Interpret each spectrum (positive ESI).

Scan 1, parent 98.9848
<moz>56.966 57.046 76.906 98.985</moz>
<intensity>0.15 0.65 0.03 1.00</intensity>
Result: Ion formula probably C2H4KO2+. This scan alone may not settle the call. Retention 563 s.

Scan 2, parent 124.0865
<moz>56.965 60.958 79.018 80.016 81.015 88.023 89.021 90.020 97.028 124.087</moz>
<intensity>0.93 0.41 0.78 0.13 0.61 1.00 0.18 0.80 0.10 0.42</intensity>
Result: Ion formula probably C6H10N3+. Some main peaks are unassigned, so the spectrum may be mixed. Retention 564 s.

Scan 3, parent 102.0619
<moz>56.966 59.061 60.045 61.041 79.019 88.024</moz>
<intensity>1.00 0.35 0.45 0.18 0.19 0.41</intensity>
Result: No annotation. Retention 564 s.

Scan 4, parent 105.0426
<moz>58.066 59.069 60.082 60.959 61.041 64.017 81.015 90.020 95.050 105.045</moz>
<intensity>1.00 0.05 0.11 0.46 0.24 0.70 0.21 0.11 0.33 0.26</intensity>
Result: Unknown. Retention 565 s.

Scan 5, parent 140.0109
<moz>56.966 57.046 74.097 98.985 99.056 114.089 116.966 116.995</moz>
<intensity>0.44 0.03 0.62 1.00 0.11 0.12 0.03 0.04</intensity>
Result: Ion formula probably C4H7KNO2+. This ion alone may not settle the call. Retention 565 s.

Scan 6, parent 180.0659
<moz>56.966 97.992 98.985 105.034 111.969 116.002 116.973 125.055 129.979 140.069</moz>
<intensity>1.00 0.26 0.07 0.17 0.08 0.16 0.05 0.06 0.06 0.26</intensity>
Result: Ion formula probably C9H10NO3+. Some main peaks are unassigned, so the spectrum may be mixed. Retention 568 s.

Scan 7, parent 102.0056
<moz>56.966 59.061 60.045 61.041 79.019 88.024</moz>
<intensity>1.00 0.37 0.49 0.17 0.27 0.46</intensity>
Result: Unassigned. Retention 571 s.

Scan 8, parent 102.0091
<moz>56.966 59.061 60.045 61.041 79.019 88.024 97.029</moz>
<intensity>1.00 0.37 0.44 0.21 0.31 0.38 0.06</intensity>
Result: By mass alone: 79.019 C5H3O+. Retention 575 s.

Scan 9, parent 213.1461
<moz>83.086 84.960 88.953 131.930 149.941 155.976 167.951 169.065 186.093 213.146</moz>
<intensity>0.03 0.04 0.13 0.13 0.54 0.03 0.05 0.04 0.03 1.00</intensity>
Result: Unassigned. Retention 578 s.

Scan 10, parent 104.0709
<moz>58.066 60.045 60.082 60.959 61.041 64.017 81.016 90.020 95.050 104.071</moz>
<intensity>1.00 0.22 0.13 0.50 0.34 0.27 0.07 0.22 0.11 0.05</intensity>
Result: Ion C4H10NO2+, likely [M+H]+ of C4H9NO2; structure open. Retention 578 s.

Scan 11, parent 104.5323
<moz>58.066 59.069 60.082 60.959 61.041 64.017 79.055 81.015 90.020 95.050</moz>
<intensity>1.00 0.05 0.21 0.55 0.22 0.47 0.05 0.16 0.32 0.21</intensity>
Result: Not annotated. Retention 578 s.

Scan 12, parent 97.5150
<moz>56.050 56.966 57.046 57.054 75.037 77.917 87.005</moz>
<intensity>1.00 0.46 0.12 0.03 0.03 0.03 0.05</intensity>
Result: No confident match or formula. Retention 579 s.

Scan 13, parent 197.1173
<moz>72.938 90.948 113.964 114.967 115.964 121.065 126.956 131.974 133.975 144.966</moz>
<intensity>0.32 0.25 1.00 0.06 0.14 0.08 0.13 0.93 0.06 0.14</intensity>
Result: Ion formula probably C11H17O3+. Some main peaks are unassigned, so the spectrum may be mixed. Retention 580 s.

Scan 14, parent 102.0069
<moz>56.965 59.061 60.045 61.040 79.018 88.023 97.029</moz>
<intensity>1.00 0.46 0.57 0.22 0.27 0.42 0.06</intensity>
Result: By mass alone: 79.018 C5H3O+. Retention 583 s.

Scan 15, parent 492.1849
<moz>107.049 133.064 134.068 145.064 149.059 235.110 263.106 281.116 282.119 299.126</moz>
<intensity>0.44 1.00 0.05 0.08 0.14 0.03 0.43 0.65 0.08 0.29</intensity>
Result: [M+NH4]+ of C24H26O10; a weak lead is Enterolactone 3''-glucuronide, O=C1OCC(Cc2cccc(OC3OC(C(=O)O)C(O)C(O)C3O)c2)C1Cc1cccc(O)c1 or something close to it. Retention 583 s.
Peak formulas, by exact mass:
281.116: C18H17O3+
263.106: C18H15O2+
149.059: C9H9O2+
145.064: C10H9O+
133.064: C9H9O+
107.049: C7H7O+
Ranked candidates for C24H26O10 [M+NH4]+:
0.26 Enterolactone 3''-glucuronide, O=C1OCC(Cc2cccc(OC3OC(C(=O)O)C(O)C(O)C3O)c2)C1Cc1cccc(O)c1
0.24 Enterolactone 3'-glucuronide, O=C1OCC(Cc2cccc(O)c2)C1Cc1cccc(OC2OC(C(=O)O)C(O)C(O)C2O)c1
0.50 none of these

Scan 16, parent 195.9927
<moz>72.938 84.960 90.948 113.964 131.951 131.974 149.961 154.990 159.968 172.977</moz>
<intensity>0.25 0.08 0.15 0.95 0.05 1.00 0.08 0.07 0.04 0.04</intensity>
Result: Likely inorganic or metal-containing ion. Retention 583 s.

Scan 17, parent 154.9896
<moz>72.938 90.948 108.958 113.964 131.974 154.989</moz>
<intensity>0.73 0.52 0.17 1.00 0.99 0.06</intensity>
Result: Likely inorganic or metal-containing ion. Retention 584 s.

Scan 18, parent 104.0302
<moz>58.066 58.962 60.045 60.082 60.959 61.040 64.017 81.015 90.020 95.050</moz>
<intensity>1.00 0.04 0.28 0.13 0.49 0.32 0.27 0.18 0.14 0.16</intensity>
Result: Unassigned. Retention 585 s.

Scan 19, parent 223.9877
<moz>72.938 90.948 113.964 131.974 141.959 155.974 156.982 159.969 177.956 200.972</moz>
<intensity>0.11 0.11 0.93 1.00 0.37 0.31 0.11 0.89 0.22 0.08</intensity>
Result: Likely inorganic or metal-containing ion. Retention 587 s.

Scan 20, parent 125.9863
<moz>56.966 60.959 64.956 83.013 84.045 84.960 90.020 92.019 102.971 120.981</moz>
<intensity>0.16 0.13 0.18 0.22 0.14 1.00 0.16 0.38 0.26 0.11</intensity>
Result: Likely inorganic or metal-containing ion. Retention 587 s.

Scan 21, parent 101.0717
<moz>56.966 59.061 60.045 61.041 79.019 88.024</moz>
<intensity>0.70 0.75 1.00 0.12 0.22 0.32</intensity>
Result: Ion formula probably C4H9N2O+. This scan alone may not settle the call. Retention 587 s.
Peak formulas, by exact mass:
60.045: C2H6NO+ (C2H3N lost)
59.061: C2H7N2+ (C2H2O lost)

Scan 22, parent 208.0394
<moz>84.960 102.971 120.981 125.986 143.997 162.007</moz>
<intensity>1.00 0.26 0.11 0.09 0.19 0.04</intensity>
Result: Probably not a sample metabolite as such: calcium adduct ion, CaC7H10N3O2+. Retention 587 s.

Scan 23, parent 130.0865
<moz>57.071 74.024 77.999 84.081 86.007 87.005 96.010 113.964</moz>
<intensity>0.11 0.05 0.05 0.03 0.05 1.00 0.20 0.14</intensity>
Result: Ion formula probably C6H12NO2+. Some main peaks are unassigned, so the spectrum may be mixed. Retention 587 s.

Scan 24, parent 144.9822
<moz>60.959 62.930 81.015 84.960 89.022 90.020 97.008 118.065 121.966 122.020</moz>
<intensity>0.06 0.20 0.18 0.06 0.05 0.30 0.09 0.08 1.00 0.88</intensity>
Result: Likely inorganic or metal-containing ion. Retention 588 s.

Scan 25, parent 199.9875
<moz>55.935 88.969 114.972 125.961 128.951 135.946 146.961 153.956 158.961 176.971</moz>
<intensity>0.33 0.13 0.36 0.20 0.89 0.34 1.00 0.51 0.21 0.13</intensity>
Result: Likely inorganic or metal-containing ion. Retention 588 s.

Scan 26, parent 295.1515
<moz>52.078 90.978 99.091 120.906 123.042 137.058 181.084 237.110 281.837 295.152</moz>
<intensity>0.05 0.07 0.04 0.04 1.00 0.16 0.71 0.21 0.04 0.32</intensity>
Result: Ion formula probably C14H24NaO5+. Retention 588 s.
Peak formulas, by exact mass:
295.152: C14H24NaO5+ (precursor)
237.110: C11H18NaO4+ (C3H6O lost)
181.084: C8H14NaO3+
137.058: C6H10NaO2+
123.042: C5H8NaO2+

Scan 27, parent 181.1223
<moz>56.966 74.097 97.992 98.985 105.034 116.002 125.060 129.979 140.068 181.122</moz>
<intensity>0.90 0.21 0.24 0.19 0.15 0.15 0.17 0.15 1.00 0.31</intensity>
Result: Ion formula probably C11H17O2+. This spectrum alone may not be enough to confirm it. Some main peaks are unassigned, so the spectrum may be mixed. Retention 591 s.

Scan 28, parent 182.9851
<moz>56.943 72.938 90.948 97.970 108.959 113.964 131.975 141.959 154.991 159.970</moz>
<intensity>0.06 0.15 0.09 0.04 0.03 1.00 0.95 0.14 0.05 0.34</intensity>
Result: Likely inorganic or metal-containing ion. Retention 591 s.

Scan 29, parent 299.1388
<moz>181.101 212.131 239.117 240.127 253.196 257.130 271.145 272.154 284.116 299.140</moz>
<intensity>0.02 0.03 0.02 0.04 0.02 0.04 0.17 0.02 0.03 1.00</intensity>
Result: Likely metal adduct ion. Retention 591 s.

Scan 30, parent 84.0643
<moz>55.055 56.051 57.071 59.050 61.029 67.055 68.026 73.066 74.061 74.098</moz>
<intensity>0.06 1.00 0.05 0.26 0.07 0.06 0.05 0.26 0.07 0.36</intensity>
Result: No confident match or formula. Retention 595 s.

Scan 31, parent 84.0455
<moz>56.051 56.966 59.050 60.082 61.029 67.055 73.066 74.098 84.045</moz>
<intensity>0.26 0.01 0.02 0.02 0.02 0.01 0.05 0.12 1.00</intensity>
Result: Losses from the precursor: CO to 56.051. By mass alone: 56.051 C3H6N+. Retention 596 s.

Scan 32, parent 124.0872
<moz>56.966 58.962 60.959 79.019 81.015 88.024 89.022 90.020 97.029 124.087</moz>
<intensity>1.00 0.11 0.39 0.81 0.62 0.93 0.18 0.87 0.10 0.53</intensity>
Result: Ion formula probably C6H10N3+. Some main peaks are unassigned, so the spectrum may be mixed. Retention 596 s.

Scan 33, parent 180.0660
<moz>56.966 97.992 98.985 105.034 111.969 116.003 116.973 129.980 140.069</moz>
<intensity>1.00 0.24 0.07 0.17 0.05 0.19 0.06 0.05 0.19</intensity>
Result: Ion formula probably C9H10NO3+. Some main peaks are unassigned, so the spectrum may be mixed. Retention 597 s.

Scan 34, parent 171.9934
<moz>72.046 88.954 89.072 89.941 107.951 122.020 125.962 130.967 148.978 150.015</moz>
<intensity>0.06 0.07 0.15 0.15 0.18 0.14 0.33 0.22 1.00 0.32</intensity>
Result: Likely inorganic or metal-containing ion. Retention 597 s.

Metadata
Species: Equus caballus
Sample metadata: health: equine metabolic syndrome (EMS treated group); material: blood plasma; method: dd-MS2 acquisition
Study: Metabolomics Workbench ST000244 - GNPS - Metabolomic Diagnosis in Horse
Tags: Metabolomics Workbench, ST000244, comparison
Accession: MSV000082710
